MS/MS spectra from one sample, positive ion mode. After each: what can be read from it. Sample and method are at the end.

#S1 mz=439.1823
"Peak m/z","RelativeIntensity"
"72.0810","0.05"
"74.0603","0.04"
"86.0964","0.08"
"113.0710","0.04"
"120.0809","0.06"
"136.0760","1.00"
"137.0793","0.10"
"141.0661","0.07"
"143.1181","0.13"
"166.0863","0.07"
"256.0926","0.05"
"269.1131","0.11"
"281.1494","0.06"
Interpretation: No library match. Formula candidates: C19H27N4O8+, score 0.35. Fragments with one fitting formula: 166.0863 C9H12NO2+, 143.1181 C7H15N2O+, 141.0661 C6H9N2O2+, 136.0760 C8H10NO+, 120.0809 C8H10N+, 86.0964 C5H12N+, 72.0810 C4H10N+. Observed at 116 s.

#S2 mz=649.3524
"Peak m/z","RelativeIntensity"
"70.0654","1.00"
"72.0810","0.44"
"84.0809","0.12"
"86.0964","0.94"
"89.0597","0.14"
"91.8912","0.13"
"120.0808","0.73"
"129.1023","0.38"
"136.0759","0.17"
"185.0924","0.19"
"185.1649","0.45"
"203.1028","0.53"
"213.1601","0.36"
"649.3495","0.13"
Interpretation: Tentative composition C29H50N6NaO9+. Another ion of the same compound would help confirm this. (p = 0.76). Observed at 162 s.
Peaks:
649.3495 = C29H50N6NaO9+ (precursor)
213.1601 = C11H21N2O2+
203.1028 = C8H15N2O4+
185.1649 = C10H21N2O+
185.0924 = C8H13N2O3+
136.0759 = C8H10NO+
129.1023 = C6H13N2O+
120.0808 = C8H10N+
89.0597 = C4H9O2+
86.0964 = C5H12N+
84.0809 = C5H10N+
72.0810 = C4H10N+
70.0654 = C4H8N+

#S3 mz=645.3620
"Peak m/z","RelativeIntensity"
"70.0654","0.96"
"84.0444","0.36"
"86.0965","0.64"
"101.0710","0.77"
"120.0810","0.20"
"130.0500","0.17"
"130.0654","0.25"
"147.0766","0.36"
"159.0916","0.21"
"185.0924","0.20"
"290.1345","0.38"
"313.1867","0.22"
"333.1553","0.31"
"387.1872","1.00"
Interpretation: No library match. No formula scored well. Fragments with one fitting formula: 159.0916 C10H11N2+, 147.0766 C5H11N2O3+, 130.0654 C9H8N+, 130.0500 C5H8NO3+, 120.0810 C8H10N+, 101.0710 C4H9N2O+, 86.0965 C5H12N+, 84.0444 C4H6NO+, 70.0654 C4H8N+. Observed at 145 s.

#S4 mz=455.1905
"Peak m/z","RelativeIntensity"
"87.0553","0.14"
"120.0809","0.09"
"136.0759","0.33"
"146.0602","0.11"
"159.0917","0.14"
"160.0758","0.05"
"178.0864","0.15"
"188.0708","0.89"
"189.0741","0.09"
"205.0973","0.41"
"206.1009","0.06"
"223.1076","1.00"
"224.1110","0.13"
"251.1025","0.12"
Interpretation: [M+H]+ of C23H26N4O6; probably NC(CO)C(=O)NC(Cc1ccc(O)cc1)C(=O)NC(Cc1c[nH]c2ccccc12)C(=O)O or a near isomer. Likely class: Polypeptides. (p = 0.73). Observed at 162 s.
Possible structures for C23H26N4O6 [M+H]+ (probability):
NC(CO)C(=O)NC(Cc1ccc(O)cc1)C(=O)NC(Cc1c[nH]c2ccccc12)C(=O)O: 0.73
not listed: 0.27
Peaks:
251.1025 = C12H15N2O4+
223.1076 = C11H15N2O3+
205.0973 = C11H13N2O2+
188.0708 = C11H10NO2+
178.0864 = C10H12NO2+
160.0758 = C10H10NO+
159.0917 = C10H11N2+
146.0602 = C9H8NO+
136.0759 = C8H10NO+
120.0809 = C8H10N+
87.0553 = C3H7N2O+

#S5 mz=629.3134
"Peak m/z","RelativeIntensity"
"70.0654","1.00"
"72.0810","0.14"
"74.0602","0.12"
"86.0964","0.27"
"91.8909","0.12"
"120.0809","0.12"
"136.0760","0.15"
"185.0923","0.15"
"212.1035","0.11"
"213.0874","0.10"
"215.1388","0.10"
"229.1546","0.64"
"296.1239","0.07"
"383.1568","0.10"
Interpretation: Tentative composition C27H45N6O11+. The call may need more than this one scan. (p = 0.57). Observed at 148 s.
Possible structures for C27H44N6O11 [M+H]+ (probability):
CC(=O)NC(CCCN(O)C(C)=O)C(=O)OCCC(C)=CC(=O)N(O)CCCC1N=C(O)C(CCCN(O)C(C)=O)N=C1O: 0.40
not listed: 0.60
Peaks:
383.1568 = C16H23N4O7+
296.1239 = C13H18N3O5+
229.1546 = C11H21N2O3+
215.1388 = C10H19N2O3+
213.0874 = C9H13N2O4+
212.1035 = C9H14N3O3+
185.0923 = C8H13N2O3+
136.0760 = C8H10NO+
120.0809 = C8H10N+
86.0964 = C5H12N+
74.0602 = C3H8NO+
72.0810 = C4H10N+
70.0654 = C4H8N+

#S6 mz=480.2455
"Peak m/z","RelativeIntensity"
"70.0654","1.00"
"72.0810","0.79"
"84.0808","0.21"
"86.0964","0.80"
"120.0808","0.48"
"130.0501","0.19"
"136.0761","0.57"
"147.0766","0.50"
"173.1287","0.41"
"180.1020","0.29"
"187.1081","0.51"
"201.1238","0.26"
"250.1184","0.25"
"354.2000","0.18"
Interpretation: Tentative composition C22H34N5O7+. Another ion of the same compound would help confirm this. (p = 0.61). Observed at 136 s.
Peaks:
250.1184 = C12H16N3O3+
201.1238 = C9H17N2O3+
187.1081 = C8H15N2O3+
180.1020 = C10H14NO2+
173.1287 = C8H17N2O2+
147.0766 = C5H11N2O3+
136.0761 = C8H10NO+
130.0501 = C5H8NO3+
120.0808 = C8H10N+
86.0964 = C5H12N+
84.0808 = C5H10N+
72.0810 = C4H10N+
70.0654 = C4H8N+

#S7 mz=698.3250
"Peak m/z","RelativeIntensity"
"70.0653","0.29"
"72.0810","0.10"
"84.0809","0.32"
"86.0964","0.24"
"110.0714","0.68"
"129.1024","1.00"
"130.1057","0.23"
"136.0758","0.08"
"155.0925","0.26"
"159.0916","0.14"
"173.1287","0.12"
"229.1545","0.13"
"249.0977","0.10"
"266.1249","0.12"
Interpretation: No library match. No formula scored well. Fragments with one fitting formula: 173.1287 C8H17N2O2+, 159.0916 C10H11N2+, 155.0925 C6H11N4O+, 136.0758 C8H10NO+, 129.1024 C6H13N2O+, 110.0714 C5H8N3+, 86.0964 C5H12N+, 84.0809 C5H10N+, 72.0810 C4H10N+, 70.0653 C4H8N+. Observed at 161 s.

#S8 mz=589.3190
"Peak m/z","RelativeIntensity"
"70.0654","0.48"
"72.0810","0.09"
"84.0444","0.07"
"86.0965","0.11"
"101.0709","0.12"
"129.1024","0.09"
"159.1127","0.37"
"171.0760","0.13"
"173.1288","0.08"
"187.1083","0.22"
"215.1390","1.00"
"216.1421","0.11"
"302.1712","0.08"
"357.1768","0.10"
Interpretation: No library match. Formula candidates: C25H45N6O10+, score 0.54. If right, neutral C25H44N6O10, [M+H]+. If C25H45N6O10+: assigned ions: 302.1712 C13H24N3O5+, 215.1390 C10H19N2O3+, 187.1083 C8H15N2O3+, 173.1288 C8H17N2O2+, 171.0760 C7H11N2O3+, 159.1127 C7H15N2O2+, 129.1024 C6H13N2O+, 101.0709 C4H9N2O+, 86.0965 C5H12N+, 84.0444 C4H6NO+, 72.0810 C4H10N+, 70.0654 C4H8N+. Observed at 134 s.

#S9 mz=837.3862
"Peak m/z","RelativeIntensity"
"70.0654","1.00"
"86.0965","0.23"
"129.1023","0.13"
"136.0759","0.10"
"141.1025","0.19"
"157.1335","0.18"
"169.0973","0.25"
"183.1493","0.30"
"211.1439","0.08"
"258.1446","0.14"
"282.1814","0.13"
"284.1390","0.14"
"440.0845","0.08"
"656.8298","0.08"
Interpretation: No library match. No formula scored well. Fragments with one fitting formula: 169.0973 C8H13N2O2+, 157.1335 C8H17N2O+, 141.1025 C7H13N2O+, 136.0759 C8H10NO+, 129.1023 C6H13N2O+, 86.0965 C5H12N+, 70.0654 C4H8N+. Observed at 142 s.

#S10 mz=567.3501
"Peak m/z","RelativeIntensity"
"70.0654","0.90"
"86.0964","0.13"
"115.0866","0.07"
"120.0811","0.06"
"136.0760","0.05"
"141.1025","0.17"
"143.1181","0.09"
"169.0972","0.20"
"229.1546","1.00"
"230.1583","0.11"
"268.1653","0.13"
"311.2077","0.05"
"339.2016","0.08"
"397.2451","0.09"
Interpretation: Tentative composition C27H47N6O7+. (p = 0.62). Observed at 172 s.
Possible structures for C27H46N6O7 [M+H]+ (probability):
CCC(C)C(N)C(=O)N1CCCC1C(=O)NC(CCC(N)=O)C(=O)N1CCCC1C(=O)NC(C(=O)O)C(C)CC (in silico): 0.13
CC(C)CC(NC(=O)C(C)NC(=O)C1CCCN1C(=O)C(C)NC(=O)C(N)C(C)C)C(=O)N1CCCC1C(=O)O: 0.03
not listed: 0.84
Peaks:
397.2451 = C19H33N4O5+
311.2077 = C15H27N4O3+
268.1653 = C13H22N3O3+
229.1546 = C11H21N2O3+
169.0972 = C8H13N2O2+
143.1181 = C7H15N2O+
141.1025 = C7H13N2O+
136.0760 = C8H10NO+
120.0811 = C8H10N+
115.0866 = C5H11N2O+
86.0964 = C5H12N+
70.0654 = C4H8N+

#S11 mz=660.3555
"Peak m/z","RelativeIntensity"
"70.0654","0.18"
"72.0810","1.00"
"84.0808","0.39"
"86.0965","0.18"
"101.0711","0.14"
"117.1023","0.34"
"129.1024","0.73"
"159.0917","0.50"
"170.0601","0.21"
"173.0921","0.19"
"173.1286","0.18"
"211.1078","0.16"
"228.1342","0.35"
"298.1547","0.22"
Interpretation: Ion C28H50N7O11+, likely [M+H]+ of C28H49N7O11; structure open. Likely class: Polypeptides. This scan alone may not settle the call. (p = 0.92). Observed at 155 s.
Possible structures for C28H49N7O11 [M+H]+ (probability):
CC(C)CC(NC(=O)C(N)CO)C(=O)NC(CO)C(=O)NC(CC(C)C)C(=O)NC(CO)C(=O)N1CCCC1C(=O)NCC(=O)O: 0.42
not listed: 0.58
Peaks:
298.1547 = C17H20N3O2+
228.1342 = C10H18N3O3+
211.1078 = C10H15N2O3+
173.1286 = C8H17N2O2+
173.0921 = C7H13N2O3+
170.0601 = C11H8NO+
159.0917 = C10H11N2+
129.1024 = C6H13N2O+
117.1023 = C5H13N2O+
101.0711 = C4H9N2O+
86.0965 = C5H12N+
84.0808 = C5H10N+
72.0810 = C4H10N+
70.0654 = C4H8N+

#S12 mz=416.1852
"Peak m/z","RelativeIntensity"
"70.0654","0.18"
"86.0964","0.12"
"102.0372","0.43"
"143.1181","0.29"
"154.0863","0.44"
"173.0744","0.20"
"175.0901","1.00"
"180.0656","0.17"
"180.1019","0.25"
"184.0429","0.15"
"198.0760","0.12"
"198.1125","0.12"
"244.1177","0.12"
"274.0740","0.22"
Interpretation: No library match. Formula candidates: C18H30N3O6S+, score 0.39. Fragments with one fitting formula: 154.0863 C8H12NO2+, 143.1181 C7H15N2O+, 86.0964 C5H12N+, 70.0654 C4H8N+. Observed at 126 s.

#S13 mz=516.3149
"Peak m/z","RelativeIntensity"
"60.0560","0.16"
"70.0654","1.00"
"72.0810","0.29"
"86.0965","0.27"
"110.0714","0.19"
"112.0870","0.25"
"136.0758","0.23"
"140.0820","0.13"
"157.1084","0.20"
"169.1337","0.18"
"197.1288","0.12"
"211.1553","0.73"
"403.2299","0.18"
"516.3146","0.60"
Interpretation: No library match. No formula scored well. Fragments with one fitting formula: 169.1337 C9H17N2O+, 157.1084 C6H13N4O+, 140.0820 C6H10N3O+, 136.0758 C8H10NO+, 112.0870 C5H10N3+, 110.0714 C5H8N3+, 86.0965 C5H12N+, 72.0810 C4H10N+, 70.0654 C4H8N+. Observed at 128 s.

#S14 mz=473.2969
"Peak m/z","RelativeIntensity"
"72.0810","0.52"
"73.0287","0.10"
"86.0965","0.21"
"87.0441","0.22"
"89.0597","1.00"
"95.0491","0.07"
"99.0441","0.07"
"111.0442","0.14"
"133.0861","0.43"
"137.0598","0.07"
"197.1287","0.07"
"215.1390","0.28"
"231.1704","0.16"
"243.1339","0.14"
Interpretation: Ion C22H41N4O7+, likely [M+H]+ of C22H40N4O7; structure open. This scan alone may not settle the call. (p = 0.86). Observed at 172 s.
Peaks:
243.1339 = C11H19N2O4+
231.1704 = C11H23N2O3+
215.1390 = C10H19N2O3+
197.1287 = C10H17N2O2+
137.0598 = C8H9O2+
133.0861 = C6H13O3+
111.0442 = C6H7O2+
99.0441 = C5H7O2+
95.0491 = C6H7O+
89.0597 = C4H9O2+
87.0441 = C4H7O2+
86.0965 = C5H12N+
73.0287 = C3H5O2+
72.0810 = C4H10N+

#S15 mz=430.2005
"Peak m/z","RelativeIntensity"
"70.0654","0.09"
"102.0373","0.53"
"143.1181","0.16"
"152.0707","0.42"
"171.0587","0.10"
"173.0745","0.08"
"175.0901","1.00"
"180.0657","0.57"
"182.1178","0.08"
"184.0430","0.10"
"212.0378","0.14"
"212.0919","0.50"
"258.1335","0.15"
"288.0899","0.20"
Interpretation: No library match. Formula candidates: C19H32N3O6S+, score 0.57. If right, neutral C19H31N3O6S, [M+H]+. If C19H32N3O6S+: fragments: 288.0899 C12H18NO5S+, 258.1335 C12H20NO5+, 212.0919 C10H14NO4+, 212.0378 C9H10NO3S+, 184.0430 C8H10NO2S+, 182.1178 C10H16NO2+, 180.0657 C9H10NO3+, 175.0901 C7H15N2OS+, 173.0745 C7H13N2OS+, 171.0587 C7H11N2OS+, 152.0707 C8H10NO2+, 143.1181 C7H15N2O+, 102.0373 C4H8NS+, 70.0654 C4H8N+. Observed at 158 s.

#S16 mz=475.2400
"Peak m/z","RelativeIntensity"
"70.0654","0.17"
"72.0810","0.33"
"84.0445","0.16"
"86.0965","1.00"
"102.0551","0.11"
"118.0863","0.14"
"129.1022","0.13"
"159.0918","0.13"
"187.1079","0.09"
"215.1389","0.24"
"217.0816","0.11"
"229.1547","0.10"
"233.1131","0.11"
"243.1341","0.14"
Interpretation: Tentative composition C20H35N4O9+. (p = 0.56). Observed at 125 s.
Peaks:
243.1341 = C11H19N2O4+
233.1131 = C9H17N2O5+
229.1547 = C11H21N2O3+
217.0816 = C8H13N2O5+
215.1389 = C10H19N2O3+
187.1079 = C8H15N2O3+
159.0918 = C10H11N2+
129.1022 = C6H13N2O+
118.0863 = C5H12NO2+
102.0551 = C4H8NO2+
86.0965 = C5H12N+
84.0445 = C4H6NO+
72.0810 = C4H10N+
70.0654 = C4H8N+

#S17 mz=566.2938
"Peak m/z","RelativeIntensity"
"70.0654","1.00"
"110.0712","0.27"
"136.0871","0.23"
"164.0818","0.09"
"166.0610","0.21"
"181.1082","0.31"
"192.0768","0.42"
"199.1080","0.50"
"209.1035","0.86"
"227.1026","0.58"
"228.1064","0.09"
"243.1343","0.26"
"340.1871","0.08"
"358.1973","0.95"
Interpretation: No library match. No formula scored well. Fragments with one fitting formula: 136.0871 C7H10N3+, 110.0712 C5H8N3+, 70.0654 C4H8N+. Observed at 111 s.

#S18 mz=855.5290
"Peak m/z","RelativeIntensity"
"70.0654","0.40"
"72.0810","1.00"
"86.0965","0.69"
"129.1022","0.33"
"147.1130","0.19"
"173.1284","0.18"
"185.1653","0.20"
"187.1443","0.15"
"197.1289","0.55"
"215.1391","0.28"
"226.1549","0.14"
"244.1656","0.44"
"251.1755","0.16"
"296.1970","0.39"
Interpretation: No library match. No formula scored well. Fragments with one fitting formula: 173.1284 C8H17N2O2+, 147.1130 C6H15N2O2+, 129.1022 C6H13N2O+, 86.0965 C5H12N+, 72.0810 C4H10N+, 70.0654 C4H8N+. Observed at 148 s.

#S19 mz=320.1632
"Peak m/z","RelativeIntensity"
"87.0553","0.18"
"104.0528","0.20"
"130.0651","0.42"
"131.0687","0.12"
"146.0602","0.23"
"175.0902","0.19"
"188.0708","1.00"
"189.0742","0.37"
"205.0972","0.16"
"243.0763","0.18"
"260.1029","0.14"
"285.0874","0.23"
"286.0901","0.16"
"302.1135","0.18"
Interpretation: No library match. No formula scored well. Fragments with one fitting formula: 130.0651 C9H8N+, 87.0553 C3H7N2O+. Observed at 112 s.

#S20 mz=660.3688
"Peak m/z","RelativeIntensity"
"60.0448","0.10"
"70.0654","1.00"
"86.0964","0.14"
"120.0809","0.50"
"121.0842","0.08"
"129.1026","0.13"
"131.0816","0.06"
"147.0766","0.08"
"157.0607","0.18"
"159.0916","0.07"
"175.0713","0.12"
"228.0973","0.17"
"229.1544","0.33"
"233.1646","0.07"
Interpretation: Ion C30H51N7NaO8+, likely [M+Na]+ of C30H51N7O8; structure open. Likely class: Polypeptides. Another ion of the same compound would help confirm this. (p = 0.86). Observed at 175 s.
Peaks:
233.1646 = C14H21N2O+
229.1544 = C11H21N2O3+
159.0916 = C10H11N2+
157.0607 = C6H9N2O3+
147.0766 = C5H11N2O3+
131.0816 = C5H11N2O2+
129.1026 = C6H13N2O+
120.0809 = C8H10N+
86.0964 = C5H12N+
70.0654 = C4H8N+
60.0448 = C2H6NO+

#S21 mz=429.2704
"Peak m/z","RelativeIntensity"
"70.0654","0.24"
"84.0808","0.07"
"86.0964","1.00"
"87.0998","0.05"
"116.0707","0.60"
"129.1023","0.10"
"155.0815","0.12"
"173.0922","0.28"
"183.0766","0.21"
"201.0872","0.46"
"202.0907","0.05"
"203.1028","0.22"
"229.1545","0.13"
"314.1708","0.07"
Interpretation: Tentative composition C20H37N4O6+. The call may need more than this one scan. (p = 0.71). Observed at 136 s.
Peaks:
314.1708 = C14H24N3O5+
229.1545 = C11H21N2O3+
203.1028 = C8H15N2O4+
201.0872 = C8H13N2O4+
183.0766 = C8H11N2O3+
173.0922 = C7H13N2O3+
155.0815 = C7H11N2O2+
129.1023 = C6H13N2O+
116.0707 = C5H10NO2+
86.0964 = C5H12N+
84.0808 = C5H10N+
70.0654 = C4H8N+

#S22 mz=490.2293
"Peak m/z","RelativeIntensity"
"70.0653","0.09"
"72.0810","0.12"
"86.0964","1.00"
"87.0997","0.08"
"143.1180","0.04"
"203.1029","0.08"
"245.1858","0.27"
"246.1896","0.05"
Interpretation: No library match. No formula scored well. Fragments with one fitting formula: 86.0964 C5H12N+, 72.0810 C4H10N+, 70.0653 C4H8N+. Observed at 128 s.

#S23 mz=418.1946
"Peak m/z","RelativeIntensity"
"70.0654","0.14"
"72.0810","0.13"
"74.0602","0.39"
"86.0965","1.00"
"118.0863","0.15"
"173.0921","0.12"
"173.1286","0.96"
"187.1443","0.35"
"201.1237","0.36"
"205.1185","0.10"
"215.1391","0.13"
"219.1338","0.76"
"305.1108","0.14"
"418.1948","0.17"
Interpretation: Tentative composition C19H29N3NaO6+. Another ion of the same compound would help confirm this. (p = 0.71). Observed at 141 s.
Peaks:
418.1948 = C19H29N3NaO6+ (precursor)
305.1108 = C13H18N2NaO5+
219.1338 = C9H19N2O4+
215.1391 = C10H19N2O3+
205.1185 = C8H17N2O4+
201.1237 = C9H17N2O3+
187.1443 = C9H19N2O2+
173.1286 = C8H17N2O2+
173.0921 = C7H13N2O3+
118.0863 = C5H12NO2+
86.0965 = C5H12N+
74.0602 = C3H8NO+
72.0810 = C4H10N+
70.0654 = C4H8N+

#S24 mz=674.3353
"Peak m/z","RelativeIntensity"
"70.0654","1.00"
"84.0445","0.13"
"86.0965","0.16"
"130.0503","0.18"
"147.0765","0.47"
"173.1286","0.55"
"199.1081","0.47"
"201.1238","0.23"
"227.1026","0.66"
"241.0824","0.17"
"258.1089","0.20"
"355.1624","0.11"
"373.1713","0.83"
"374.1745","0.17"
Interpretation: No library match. No formula scored well. Fragments with one fitting formula: 173.1286 C8H17N2O2+, 147.0765 C5H11N2O3+, 130.0503 C5H8NO3+, 86.0965 C5H12N+, 84.0445 C4H6NO+, 70.0654 C4H8N+. Observed at 115 s.

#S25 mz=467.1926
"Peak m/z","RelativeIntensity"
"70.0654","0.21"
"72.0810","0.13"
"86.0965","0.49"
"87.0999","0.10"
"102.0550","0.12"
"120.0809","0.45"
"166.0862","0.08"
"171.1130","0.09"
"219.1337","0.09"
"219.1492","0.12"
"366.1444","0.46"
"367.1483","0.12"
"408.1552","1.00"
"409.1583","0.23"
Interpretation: Tentative composition C24H27N4O6+. (p = 0.53). Observed at 158 s.
Peaks:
408.1552 = C22H22N3O5+ loss of C2H5NO
366.1444 = C20H20N3O4+
219.1492 = C13H19N2O+
219.1337 = C9H19N2O4+
171.1130 = C8H15N2O2+
166.0862 = C9H12NO2+
120.0809 = C8H10N+
102.0550 = C4H8NO2+
86.0965 = C5H12N+
72.0810 = C4H10N+
70.0654 = C4H8N+

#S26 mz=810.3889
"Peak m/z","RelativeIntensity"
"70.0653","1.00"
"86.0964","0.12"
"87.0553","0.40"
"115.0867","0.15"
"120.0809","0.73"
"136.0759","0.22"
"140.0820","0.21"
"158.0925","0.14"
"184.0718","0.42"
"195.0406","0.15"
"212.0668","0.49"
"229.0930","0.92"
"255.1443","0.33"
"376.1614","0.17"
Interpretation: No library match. No formula scored well. Fragments with one fitting formula: 158.0925 C6H12N3O2+, 140.0820 C6H10N3O+, 136.0759 C8H10NO+, 120.0809 C8H10N+, 115.0867 C5H11N2O+, 87.0553 C3H7N2O+, 86.0964 C5H12N+, 70.0653 C4H8N+. Observed at 137 s.

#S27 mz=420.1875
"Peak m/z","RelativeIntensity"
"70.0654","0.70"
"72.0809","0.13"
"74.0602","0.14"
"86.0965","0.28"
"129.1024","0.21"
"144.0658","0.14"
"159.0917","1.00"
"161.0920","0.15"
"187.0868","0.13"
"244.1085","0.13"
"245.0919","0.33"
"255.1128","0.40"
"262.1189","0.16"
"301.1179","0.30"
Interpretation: Tentative composition C19H26N5O6+. (p = 0.59). Observed at 127 s.
Peaks:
301.1179 = C16H17N2O4+
262.1189 = C13H16N3O3+
255.1128 = C15H15N2O2+
245.0919 = C13H13N2O3+
244.1085 = C13H14N3O2+
187.0868 = C11H11N2O+
161.0920 = C6H13N2O3+
159.0917 = C10H11N2+
144.0658 = C6H10NO3+
129.1024 = C6H13N2O+
86.0965 = C5H12N+
74.0602 = C3H8NO+
72.0809 = C4H10N+
70.0654 = C4H8N+

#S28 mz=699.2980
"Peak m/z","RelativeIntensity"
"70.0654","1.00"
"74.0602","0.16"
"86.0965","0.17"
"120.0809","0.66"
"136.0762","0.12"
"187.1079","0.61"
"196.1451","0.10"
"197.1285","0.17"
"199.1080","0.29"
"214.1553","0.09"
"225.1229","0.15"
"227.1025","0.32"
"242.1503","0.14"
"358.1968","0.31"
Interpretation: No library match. No formula scored well. Fragments with one fitting formula: 136.0762 C8H10NO+, 120.0809 C8H10N+, 86.0965 C5H12N+, 74.0602 C3H8NO+, 70.0654 C4H8N+. Observed at 165 s.

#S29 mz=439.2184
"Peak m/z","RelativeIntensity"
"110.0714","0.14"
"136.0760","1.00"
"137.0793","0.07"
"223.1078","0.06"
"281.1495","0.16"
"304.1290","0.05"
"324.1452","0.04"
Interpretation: Ion C20H31N4O7+, likely [M+H]+ of C20H30N4O7; structure open. (p = 0.77). Observed at 118 s.
Peaks:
324.1452 = C16H22NO6+
304.1290 = C15H18N3O4+
281.1495 = C14H21N2O4+
223.1078 = C11H15N2O3+
136.0760 = C8H10NO+
110.0714 = C5H8N3+

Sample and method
Species: Homo sapiens
Instrument: Q Exactive
Preparation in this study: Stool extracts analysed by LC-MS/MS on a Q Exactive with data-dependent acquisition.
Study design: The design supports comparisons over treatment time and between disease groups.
Time: week 0
Material: feces
Clinical group: Crohn's disease
Title: Untargeted Metabolomics Samples UCSD
